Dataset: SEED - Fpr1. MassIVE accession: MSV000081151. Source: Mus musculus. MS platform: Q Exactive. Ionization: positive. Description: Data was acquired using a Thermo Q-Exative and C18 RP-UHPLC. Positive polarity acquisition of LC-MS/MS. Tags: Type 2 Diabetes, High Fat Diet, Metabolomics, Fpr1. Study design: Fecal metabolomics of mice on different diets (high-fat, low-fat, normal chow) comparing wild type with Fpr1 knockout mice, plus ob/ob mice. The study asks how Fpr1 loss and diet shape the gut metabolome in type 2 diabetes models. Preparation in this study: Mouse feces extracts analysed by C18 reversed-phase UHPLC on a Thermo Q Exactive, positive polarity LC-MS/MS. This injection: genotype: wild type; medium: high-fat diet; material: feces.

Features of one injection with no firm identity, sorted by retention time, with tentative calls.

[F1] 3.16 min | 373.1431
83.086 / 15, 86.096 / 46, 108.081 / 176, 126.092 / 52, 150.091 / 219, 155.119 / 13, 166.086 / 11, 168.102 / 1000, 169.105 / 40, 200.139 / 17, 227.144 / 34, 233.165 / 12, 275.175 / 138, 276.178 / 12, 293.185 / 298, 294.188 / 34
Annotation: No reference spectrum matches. Candidate ion formulas, none certain: C16H25N2O6S+ 0.12. Mass differences fit SO3 to 293.185. Low-mass fragments fit 150.091 C9H12NO+, 126.092 C7H12NO+, 108.081 C7H10N+.

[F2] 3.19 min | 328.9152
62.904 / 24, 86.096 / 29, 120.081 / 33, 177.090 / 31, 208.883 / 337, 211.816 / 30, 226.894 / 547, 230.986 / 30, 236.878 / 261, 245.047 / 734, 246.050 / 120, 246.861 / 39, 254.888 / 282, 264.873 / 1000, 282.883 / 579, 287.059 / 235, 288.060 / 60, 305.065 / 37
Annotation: Reads as inorganic or metal-containing ion. (p = 0.80)

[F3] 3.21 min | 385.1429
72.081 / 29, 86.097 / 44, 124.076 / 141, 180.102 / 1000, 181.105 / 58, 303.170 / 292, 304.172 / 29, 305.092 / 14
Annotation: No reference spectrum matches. Candidate ion formulas, none certain: C17H25N2O6S+ 0.53. If right, neutral C17H24N2O6S, [M+H]+. If C17H25N2O6S+: main product ions: 303.170 C17H23N2O3+, 180.102 C10H14NO2+, 124.076 C7H10NO+, 86.097 C5H12N+.
